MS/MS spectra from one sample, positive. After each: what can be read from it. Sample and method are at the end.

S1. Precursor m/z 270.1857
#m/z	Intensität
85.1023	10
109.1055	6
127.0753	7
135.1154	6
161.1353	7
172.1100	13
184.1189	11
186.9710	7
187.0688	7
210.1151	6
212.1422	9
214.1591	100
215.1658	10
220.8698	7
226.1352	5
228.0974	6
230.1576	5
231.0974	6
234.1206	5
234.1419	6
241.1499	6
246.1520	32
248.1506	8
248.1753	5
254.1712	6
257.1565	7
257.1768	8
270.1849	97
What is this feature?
Ion formula probably C18H24NO+. Confidence 0.68. It comes off at 482 s.
Peak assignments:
- 270.1849 = C18H24NO+ (precursor)
- 214.1591 = C15H20N+ (loss of C3H4O)

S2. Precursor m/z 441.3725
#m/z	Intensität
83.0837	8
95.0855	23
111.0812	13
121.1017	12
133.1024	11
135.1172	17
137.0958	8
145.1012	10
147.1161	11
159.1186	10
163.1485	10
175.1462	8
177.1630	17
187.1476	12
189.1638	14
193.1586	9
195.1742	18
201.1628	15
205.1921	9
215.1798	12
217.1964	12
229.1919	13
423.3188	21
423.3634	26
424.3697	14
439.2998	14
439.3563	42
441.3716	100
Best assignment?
Ion formula C30H49O2+; adduct and structure open. It comes off at 483 s.

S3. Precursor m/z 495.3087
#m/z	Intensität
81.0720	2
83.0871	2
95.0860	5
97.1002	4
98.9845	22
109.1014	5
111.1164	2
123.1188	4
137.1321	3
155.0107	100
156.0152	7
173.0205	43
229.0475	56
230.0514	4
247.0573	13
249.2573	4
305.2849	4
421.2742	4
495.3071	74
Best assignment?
Probably LPG O-18:2, C24H47O8P, as [M+H]+. Confidence 0.75. It comes off at 484 s.
Peak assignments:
- 495.3071 = C24H48O8P+ (precursor)
- 247.0573 = C6H16O8P+
- 229.0475 = C6H14O7P+
- 173.0205 = C3H10O6P+
- 155.0107 = C3H8O5P+
- 109.1014 = C8H13+
- 98.9845 = H4O4P+
- 95.0860 = C7H11+

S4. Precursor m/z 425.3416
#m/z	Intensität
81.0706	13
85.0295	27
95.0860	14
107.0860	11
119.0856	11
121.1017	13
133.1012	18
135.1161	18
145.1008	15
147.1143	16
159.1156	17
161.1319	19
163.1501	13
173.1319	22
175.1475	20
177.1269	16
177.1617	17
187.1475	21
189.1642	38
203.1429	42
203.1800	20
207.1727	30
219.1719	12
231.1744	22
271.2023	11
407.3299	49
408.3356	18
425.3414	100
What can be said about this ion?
Ion C29H45O2+, likely [M+H]+ of C29H44O2; structure open. Confidence 0.77. It comes off at 479 s.
Peak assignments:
- 425.3414 = C29H45O2+ (precursor)
- 407.3299 = C29H43O+ (loss of H2O)
- 231.1744 = C16H23O+ (loss of C13H22O)
- 203.1800 = C15H23+
- 203.1429 = C14H19O+
- 189.1642 = C14H21+
- 187.1475 = C14H19+
- 177.1269 = C12H17O+
- 175.1475 = C13H19+
- 173.1319 = C13H17+
- 161.1319 = C12H17+
- 145.1008 = C11H13+
- 135.1161 = C10H15+
- 133.1012 = C10H13+
- 121.1017 = C9H13+
- 119.0856 = C9H11+
- 107.0860 = C8H11+
- 95.0860 = C7H11+
- 81.0706 = C6H9+

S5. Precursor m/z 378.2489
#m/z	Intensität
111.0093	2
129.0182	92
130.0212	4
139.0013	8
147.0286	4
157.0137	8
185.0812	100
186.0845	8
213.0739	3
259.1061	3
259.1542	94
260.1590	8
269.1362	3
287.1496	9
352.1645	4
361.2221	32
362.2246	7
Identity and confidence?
[M+NH4]+ of C18H32O7, probably Tributyl citrate, CCCCOC(=O)CC(O)(CC(=O)OCCCC)C(=O)OCCCC. Class: Carboxylic acids and derivatives. Confidence 0.72. It comes off at 472 s.
Possible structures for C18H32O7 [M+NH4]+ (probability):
- Tributyl citrate, CCCCOC(=O)CC(O)(CC(=O)OCCCC)C(=O)OCCCC: 72%
- dibutyl 2-(1-butylperoxyethenyl)-2-hydroxybutanedioate, C=C(OOCCCC)C(O)(CC(=O)OCCCC)C(=O)OCCCC: 8%
- tris(2-methylpropyl) 2-hydroxypropane-1,2,3-tricarboxylate, CC(C)COC(=O)CC(O)(CC(=O)OCC(C)C)C(=O)OCC(C)C: 7%
- CCCCOC(=O)CC(O)(CC(=O)OCC(C)C)C(=O)OCCCC: 4%
- tributyl 1-hydroxypropane-1,2,3-tricarboxylate, CCCCOC(=O)CC(C(=O)OCCCC)C(O)C(=O)OCCCC: 3%
- other: 6%
Peak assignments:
- 361.2221 = C18H33O7+ (loss of NH3)
- 259.1542 = C13H23O5+ (loss of C5H13NO2)
- 185.0812 = C9H13O4+ (loss of C9H23NO3)
- 157.0137 = C6H5O5+
- 147.0286 = C5H7O5+
- 129.0182 = C5H5O4+

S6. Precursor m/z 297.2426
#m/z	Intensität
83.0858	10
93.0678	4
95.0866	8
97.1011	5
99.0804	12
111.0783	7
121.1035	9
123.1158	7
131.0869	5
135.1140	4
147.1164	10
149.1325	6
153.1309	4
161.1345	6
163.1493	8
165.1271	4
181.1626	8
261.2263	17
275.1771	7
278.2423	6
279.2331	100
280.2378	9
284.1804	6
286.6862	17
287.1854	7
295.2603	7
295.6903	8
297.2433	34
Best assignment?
Ion formula C18H33O3+; adduct and structure open. It comes off at 478 s.

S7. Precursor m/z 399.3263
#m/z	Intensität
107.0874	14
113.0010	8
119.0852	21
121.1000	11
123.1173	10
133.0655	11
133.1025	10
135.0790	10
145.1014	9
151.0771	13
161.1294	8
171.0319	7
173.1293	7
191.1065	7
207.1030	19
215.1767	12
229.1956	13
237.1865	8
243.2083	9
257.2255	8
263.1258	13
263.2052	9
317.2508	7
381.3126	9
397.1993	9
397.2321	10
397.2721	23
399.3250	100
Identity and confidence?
Ion formula probably C27H43O2+. It comes off at 478 s.

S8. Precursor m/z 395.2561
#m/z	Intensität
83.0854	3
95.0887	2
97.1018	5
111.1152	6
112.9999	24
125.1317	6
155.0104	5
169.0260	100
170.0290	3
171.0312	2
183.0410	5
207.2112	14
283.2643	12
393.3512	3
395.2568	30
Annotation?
Tentative formulas, best first: C19H40O6P+, score 0.54. Top candidate: [M+H]+ of C19H39O6P. If C19H40O6P+: peaks explained: 283.2643 C18H35O2+, 207.2112 C15H27+, 183.0410 C5H12O5P+, 169.0260 C4H10O5P+, 155.0104 C3H8O5P+, 125.1317 C9H17+, 112.9999 CH6O4P+, 97.1018 C7H13+. It comes off at 481 s.

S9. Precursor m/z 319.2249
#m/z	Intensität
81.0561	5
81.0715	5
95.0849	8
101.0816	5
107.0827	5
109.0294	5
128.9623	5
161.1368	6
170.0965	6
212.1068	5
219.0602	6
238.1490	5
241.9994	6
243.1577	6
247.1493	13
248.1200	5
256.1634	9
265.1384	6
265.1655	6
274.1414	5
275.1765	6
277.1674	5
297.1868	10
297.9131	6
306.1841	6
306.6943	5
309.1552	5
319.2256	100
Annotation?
Ion formula C18H32NaO3+; adduct and structure open. This ion alone may not settle the call. It comes off at 481 s.

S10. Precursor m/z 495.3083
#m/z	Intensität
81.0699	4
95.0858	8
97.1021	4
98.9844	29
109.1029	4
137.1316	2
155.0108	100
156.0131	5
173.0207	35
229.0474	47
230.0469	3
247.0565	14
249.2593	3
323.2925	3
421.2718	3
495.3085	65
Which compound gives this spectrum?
Ion C24H48O8P+, likely [M+H]+ of C24H47O8P; structure open. Class: Glycerophospholipids. Confidence 0.96. It comes off at 485 s.
Peak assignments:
- 495.3085 = C24H48O8P+ (precursor)
- 229.0474 = C6H14O7P+
- 173.0207 = C3H10O6P+
- 155.0108 = C3H8O5P+
- 98.9844 = H4O4P+
- 97.1021 = C7H13+
- 95.0858 = C7H11+

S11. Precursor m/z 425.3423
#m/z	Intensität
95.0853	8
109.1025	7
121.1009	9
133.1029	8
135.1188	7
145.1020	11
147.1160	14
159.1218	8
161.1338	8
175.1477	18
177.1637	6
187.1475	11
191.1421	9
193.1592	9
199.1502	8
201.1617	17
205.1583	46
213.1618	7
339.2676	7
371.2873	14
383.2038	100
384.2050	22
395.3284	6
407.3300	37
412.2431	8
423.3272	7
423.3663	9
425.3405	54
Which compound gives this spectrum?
Ion formula C29H45O2+; adduct and structure open. A better scan would help confirm this. It comes off at 471 s.

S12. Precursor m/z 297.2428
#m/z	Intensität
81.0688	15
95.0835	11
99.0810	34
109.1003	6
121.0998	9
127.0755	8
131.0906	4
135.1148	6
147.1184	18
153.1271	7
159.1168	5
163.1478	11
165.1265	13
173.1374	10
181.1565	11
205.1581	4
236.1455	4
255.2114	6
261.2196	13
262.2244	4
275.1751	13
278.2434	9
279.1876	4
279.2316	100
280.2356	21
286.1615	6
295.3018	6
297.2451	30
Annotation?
Ion formula C18H33O3+; adduct and structure open. A better scan would help confirm this. Confidence 0.98. It comes off at 476 s.
Peak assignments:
- 297.2451 = C18H33O3+ (precursor)
- 279.2316 = C18H31O2+ (loss of H2O)
- 165.1265 = C11H17O+ (loss of C7H16O2)
- 163.1478 = C12H19+ (loss of C6H14O3)
- 159.1168 = C12H15+ (loss of C6H18O3)
- 153.1271 = C10H17O+ (loss of C8H16O2)
- 127.0755 = C7H11O2+ (loss of C11H22O)
- 109.1003 = C8H13+ (loss of C10H20O3)
- 99.0810 = C6H11O+ (loss of C12H22O2)

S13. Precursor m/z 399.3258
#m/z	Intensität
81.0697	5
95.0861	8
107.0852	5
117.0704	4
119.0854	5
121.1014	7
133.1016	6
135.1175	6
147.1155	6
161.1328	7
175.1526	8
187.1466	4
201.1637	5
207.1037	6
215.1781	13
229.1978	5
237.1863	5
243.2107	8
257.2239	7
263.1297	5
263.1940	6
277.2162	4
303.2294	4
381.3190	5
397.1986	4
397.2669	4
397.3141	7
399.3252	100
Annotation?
Ion formula C27H43O2+; adduct and structure open. It comes off at 476 s.

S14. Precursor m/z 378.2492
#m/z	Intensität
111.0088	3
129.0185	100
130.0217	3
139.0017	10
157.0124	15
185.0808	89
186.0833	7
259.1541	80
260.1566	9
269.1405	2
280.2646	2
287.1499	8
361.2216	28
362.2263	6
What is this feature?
[M+NH4]+ of C18H32O7, probably Tributyl citrate, CCCCOC(=O)CC(O)(CC(=O)OCCCC)C(=O)OCCCC. Class: Carboxylic acids and derivatives. Confidence 0.72. It comes off at 470 s.
Possible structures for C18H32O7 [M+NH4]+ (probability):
- Tributyl citrate, CCCCOC(=O)CC(O)(CC(=O)OCCCC)C(=O)OCCCC: 72%
- dibutyl 2-(1-butylperoxyethenyl)-2-hydroxybutanedioate, C=C(OOCCCC)C(O)(CC(=O)OCCCC)C(=O)OCCCC: 8%
- tris(2-methylpropyl) 2-hydroxypropane-1,2,3-tricarboxylate, CC(C)COC(=O)CC(O)(CC(=O)OCC(C)C)C(=O)OCC(C)C: 7%
- CCCCOC(=O)CC(O)(CC(=O)OCC(C)C)C(=O)OCCCC: 4%
- tributyl 1-hydroxypropane-1,2,3-tricarboxylate, CCCCOC(=O)CC(C(=O)OCCCC)C(O)C(=O)OCCCC: 3%
- other: 6%
Peak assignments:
- 361.2216 = C18H33O7+ (loss of NH3)
- 259.1541 = C13H23O5+ (loss of C5H13NO2)
- 185.0808 = C9H13O4+ (loss of C9H23NO3)
- 157.0124 = C6H5O5+
- 129.0185 = C5H5O4+

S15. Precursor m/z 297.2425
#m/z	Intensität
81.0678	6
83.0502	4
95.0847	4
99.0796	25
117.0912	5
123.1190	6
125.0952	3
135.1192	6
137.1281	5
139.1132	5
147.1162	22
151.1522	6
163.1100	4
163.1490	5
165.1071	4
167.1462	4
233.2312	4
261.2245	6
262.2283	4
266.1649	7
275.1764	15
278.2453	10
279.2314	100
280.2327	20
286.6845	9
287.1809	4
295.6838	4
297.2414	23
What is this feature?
Ion formula C18H33O3+; adduct and structure open. A better scan would help confirm this. Confidence 0.98. It comes off at 477 s.
Peak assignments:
- 297.2414 = C18H33O3+ (precursor)
- 279.2314 = C18H31O2+ (loss of H2O)
- 163.1490 = C12H19+ (loss of C6H14O3)
- 147.1162 = C11H15+ (loss of C7H18O3)
- 117.0912 = C6H13O2+ (loss of C12H20O)
- 99.0796 = C6H11O+ (loss of C12H22O2)
- 95.0847 = C7H11+
- 83.0502 = C5H7O+

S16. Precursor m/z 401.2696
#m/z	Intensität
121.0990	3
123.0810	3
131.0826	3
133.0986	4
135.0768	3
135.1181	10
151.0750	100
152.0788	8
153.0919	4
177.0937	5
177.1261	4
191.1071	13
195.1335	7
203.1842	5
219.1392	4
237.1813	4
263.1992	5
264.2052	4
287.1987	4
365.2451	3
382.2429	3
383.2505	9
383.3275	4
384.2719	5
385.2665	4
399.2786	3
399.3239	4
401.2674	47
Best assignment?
Ion C25H37O4+, likely [M+H]+ of C25H36O4; structure open. Confidence 0.75. It comes off at 481 s.
Possible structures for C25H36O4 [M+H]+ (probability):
- 11'-carboxy-gamma-tocotrienol, CC(=CCCC1(C)CCc2cc(O)c(C)c(C)c2O1)CCC=C(C)CCC(=O)O: 38%
- other: 62%
Peak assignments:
- 401.2674 = C25H37O4+ (precursor)
- 191.1071 = C12H15O2+
- 151.0750 = C9H11O2+

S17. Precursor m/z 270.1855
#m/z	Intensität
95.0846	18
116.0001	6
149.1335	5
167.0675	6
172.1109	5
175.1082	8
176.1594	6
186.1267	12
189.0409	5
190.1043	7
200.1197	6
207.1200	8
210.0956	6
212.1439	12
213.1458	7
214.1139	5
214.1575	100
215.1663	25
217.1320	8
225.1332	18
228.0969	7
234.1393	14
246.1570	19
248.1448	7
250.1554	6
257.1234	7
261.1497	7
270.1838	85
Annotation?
Ion formula probably C18H24NO+. It comes off at 480 s.

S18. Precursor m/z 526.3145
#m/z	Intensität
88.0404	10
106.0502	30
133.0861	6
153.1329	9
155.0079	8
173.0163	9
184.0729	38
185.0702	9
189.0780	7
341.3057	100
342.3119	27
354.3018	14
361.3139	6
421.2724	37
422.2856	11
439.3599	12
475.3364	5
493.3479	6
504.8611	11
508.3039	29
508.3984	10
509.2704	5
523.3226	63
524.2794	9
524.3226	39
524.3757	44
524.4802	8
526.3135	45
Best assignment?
Probably LPS 18:0, C24H48NO9P, as [M+H]+. Confidence 0.75. It comes off at 483 s.
Peak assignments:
- 526.3135 = C24H49NO9P+ (precursor)
- 508.3039 = C24H47NO8P+ (loss of H2O)
- 421.2724 = C21H42O6P+ (loss of C3H7NO3)
- 354.3018 = C21H40NO3+ (loss of C3H9O6P)
- 341.3057 = C21H41O3+ (loss of C3H8NO6P)
- 184.0729 = C5H15NO4P+
- 133.0861 = C6H13O3+
- 106.0502 = C3H8NO3+

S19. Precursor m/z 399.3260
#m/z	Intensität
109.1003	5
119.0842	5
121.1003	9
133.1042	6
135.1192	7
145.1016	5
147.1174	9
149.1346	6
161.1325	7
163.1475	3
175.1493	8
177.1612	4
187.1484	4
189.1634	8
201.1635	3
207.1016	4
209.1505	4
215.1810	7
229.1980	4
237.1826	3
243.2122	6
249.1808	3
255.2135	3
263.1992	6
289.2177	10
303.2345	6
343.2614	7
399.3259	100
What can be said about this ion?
Ion formula C27H43O2+; adduct and structure open. It comes off at 475 s.

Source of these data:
Organism or sample type: Mus musculus
MS platform: Bruker impact HD (Q-TOF)
Preparation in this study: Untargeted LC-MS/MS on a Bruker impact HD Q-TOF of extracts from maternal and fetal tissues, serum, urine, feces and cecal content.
This injection: material: cecum; time: embryonic day 17.5
Data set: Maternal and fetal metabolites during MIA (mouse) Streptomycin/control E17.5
